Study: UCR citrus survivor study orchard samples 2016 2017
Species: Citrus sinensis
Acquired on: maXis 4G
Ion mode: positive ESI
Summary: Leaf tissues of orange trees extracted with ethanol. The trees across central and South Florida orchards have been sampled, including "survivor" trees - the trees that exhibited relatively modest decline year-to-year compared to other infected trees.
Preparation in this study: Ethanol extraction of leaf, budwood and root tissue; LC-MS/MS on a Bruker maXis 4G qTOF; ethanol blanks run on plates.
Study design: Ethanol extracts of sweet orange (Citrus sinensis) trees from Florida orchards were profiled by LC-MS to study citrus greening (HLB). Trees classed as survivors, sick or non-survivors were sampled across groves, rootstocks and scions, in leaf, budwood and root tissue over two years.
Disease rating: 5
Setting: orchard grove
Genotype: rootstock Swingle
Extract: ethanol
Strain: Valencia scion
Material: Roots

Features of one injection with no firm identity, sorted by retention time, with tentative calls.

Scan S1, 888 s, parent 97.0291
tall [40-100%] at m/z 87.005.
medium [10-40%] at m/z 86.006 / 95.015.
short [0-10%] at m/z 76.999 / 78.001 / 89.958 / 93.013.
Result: Best ion formula, uncertain: C5H5O2+. This scan alone may not settle the call. Some main peaks are unassigned, so the spectrum may be mixed.

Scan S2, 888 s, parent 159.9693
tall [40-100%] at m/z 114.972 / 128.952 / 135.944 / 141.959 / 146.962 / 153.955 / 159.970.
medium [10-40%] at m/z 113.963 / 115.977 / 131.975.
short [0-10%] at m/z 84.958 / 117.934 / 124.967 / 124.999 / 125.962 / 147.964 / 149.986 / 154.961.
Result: Likely inorganic or metal-containing ion.

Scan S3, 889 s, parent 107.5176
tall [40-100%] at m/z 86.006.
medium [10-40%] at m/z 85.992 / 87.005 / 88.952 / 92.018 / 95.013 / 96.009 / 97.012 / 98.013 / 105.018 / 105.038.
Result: Formula: undetermined. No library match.

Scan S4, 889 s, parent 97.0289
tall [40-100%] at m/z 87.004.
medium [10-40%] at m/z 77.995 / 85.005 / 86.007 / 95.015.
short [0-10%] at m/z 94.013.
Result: Best ion formula, uncertain: C5H5O2+. This scan alone may not settle the call. Some main peaks are unassigned, so the spectrum may be mixed.

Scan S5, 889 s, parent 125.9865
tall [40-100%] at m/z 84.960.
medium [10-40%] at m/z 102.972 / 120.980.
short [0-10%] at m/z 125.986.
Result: Reads as calcium adduct ion (CaC3H4NO2+).

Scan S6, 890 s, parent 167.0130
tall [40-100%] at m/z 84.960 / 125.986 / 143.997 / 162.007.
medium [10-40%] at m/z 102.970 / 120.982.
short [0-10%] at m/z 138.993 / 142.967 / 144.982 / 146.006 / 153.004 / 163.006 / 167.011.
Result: Reads as calcium adduct ion (CaC5H7N2O2+).

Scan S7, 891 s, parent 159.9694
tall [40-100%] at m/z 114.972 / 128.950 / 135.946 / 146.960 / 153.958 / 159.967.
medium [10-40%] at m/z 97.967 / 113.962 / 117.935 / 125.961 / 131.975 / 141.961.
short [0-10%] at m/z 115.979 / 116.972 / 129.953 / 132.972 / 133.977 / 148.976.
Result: Likely inorganic or metal-containing ion.

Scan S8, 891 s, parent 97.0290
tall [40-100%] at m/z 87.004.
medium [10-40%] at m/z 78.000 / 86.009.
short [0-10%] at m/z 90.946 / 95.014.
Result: Best ion formula, uncertain: C5H5O2+. This scan alone may not settle the call.

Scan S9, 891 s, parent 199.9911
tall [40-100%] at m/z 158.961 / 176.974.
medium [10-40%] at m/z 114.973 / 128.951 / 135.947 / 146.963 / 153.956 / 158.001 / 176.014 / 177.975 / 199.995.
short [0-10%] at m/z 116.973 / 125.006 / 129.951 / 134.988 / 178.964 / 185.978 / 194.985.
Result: Likely inorganic or metal-containing ion.

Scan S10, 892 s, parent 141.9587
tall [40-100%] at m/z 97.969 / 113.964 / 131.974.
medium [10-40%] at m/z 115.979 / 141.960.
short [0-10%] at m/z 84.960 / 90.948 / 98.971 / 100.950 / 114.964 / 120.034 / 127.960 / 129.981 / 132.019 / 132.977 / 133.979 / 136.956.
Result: Likely inorganic or metal-containing ion.

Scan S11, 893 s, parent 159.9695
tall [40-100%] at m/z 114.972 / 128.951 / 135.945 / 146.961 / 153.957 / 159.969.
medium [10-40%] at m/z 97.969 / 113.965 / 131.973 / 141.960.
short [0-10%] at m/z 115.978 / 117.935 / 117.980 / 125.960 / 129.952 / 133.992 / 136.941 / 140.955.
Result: Likely inorganic or metal-containing ion.

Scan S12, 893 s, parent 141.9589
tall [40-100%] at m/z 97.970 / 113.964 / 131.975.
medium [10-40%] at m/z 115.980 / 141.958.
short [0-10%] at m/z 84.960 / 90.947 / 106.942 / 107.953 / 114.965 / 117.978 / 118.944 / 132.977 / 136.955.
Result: Likely inorganic or metal-containing ion.

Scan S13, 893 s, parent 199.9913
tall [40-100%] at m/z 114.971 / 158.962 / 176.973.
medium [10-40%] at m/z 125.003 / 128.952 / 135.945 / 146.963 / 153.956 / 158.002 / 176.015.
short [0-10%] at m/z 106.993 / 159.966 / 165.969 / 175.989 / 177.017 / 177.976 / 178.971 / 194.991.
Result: Likely inorganic or metal-containing ion.

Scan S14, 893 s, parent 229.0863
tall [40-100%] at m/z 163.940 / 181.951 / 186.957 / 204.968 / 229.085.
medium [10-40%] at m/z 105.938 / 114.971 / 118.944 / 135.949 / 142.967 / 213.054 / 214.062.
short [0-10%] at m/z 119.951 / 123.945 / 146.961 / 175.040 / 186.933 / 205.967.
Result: Ion C14H13O3+, likely [M+H]+ of C14H12O3; structure open. Some main peaks are unassigned, so the spectrum may be mixed.

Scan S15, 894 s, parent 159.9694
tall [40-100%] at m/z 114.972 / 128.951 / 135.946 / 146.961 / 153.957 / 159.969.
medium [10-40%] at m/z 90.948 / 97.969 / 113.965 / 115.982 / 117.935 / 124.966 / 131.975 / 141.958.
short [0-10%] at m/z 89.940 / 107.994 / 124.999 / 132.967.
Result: Likely inorganic or metal-containing ion.

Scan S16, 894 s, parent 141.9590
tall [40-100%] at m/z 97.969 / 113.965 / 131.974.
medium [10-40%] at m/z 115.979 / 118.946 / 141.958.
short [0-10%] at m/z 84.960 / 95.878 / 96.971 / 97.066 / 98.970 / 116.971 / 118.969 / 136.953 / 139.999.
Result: Likely inorganic or metal-containing ion.

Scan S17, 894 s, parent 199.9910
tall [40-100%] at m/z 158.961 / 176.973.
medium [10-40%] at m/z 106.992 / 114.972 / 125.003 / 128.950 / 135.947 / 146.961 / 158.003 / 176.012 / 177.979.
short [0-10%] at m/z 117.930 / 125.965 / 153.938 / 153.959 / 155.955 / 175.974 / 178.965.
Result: Likely inorganic or metal-containing ion.

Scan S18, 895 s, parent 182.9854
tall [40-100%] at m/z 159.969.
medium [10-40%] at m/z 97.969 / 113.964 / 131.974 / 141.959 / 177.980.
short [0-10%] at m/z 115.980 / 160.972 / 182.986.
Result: Likely inorganic or metal-containing ion.

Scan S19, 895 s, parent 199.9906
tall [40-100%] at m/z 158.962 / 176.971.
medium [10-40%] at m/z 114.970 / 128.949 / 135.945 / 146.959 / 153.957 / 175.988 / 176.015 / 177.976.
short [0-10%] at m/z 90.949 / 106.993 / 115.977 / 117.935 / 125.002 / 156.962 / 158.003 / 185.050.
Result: Likely inorganic or metal-containing ion.

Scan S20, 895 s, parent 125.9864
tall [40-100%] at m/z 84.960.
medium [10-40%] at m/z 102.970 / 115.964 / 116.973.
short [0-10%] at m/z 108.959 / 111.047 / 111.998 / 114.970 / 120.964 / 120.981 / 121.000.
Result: Likely inorganic or metal-containing ion.

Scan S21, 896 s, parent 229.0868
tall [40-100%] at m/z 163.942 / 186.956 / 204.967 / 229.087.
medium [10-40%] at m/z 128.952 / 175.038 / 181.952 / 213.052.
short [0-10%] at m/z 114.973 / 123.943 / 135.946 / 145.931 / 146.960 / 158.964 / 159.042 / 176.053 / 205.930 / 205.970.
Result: Ion C14H13O3+, likely [M+H]+ of C14H12O3; structure open. Some main peaks are unassigned, so the spectrum may be mixed.

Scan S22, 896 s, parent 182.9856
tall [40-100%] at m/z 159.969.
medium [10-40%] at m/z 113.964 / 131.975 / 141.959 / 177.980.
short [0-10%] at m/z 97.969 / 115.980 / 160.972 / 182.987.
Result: Likely inorganic or metal-containing ion.

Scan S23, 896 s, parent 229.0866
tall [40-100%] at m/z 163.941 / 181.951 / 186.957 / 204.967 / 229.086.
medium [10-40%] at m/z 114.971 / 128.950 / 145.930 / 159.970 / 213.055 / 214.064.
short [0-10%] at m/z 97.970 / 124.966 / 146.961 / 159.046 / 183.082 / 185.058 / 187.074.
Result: Ion C14H13O3+, likely [M+H]+ of C14H12O3; structure open. Some main peaks are unassigned, so the spectrum may be mixed.

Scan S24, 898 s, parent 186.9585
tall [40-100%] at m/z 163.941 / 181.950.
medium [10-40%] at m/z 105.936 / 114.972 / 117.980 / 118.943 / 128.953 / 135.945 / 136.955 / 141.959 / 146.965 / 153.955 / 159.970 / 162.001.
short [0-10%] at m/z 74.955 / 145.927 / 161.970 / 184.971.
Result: Likely inorganic or metal-containing ion.

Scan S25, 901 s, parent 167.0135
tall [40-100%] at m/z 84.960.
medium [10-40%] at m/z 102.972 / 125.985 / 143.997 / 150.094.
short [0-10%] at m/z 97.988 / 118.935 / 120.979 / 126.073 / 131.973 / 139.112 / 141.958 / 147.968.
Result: Likely inorganic or metal-containing ion.
